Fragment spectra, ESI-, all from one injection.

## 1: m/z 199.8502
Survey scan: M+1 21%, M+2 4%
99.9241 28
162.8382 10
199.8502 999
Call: Reads as inorganic or metal-containing ion. This scan alone may not settle the call. Retention time: 24 s. Collision energy 21.5.

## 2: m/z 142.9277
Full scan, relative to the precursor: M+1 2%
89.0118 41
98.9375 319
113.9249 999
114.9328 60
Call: Reads as inorganic or metal-containing ion. This scan alone may not settle the call. Retention time: 24 s. Collision energy 21.5.

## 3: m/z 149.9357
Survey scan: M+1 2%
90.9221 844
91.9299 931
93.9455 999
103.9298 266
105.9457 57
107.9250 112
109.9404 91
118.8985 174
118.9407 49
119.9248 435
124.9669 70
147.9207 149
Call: Reads as inorganic or metal-containing ion. Retention time: 24 s. Collision energy 21.5.

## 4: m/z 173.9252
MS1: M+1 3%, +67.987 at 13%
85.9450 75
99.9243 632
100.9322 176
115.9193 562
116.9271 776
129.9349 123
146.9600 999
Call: Reads as inorganic or metal-containing ion. Retention time: 24 s. Collision energy 21.5.

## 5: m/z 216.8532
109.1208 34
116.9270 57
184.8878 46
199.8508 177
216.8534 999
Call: Reads as inorganic or metal-containing ion. Retention time: 24 s. Collision energy 21.5.

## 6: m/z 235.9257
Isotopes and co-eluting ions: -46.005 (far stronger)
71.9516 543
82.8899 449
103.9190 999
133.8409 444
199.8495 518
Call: Reads as inorganic or metal-containing ion. Retention time: 24 s. Collision energy 21.5.

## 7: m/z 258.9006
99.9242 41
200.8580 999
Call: Reads as inorganic or metal-containing ion. This scan alone may not settle the call. Retention time: 25 s. Collision energy 21.5.

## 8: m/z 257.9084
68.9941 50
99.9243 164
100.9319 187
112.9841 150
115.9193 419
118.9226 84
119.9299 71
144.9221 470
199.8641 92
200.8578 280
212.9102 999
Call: Reads as inorganic or metal-containing ion. Retention time: 25 s. Collision energy 21.5.

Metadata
Organism or sample type: Solanum lycopersicum
MS platform: Thermo Q Exactive Plus Orbitrap
Study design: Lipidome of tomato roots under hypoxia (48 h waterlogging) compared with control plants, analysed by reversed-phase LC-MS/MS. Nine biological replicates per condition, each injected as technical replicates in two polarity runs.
Method: C30 reversed phase, negative mode
Treatment: hypoxia (48 h waterlogging)
Strain: Moneymaker
Material: roots
Extract: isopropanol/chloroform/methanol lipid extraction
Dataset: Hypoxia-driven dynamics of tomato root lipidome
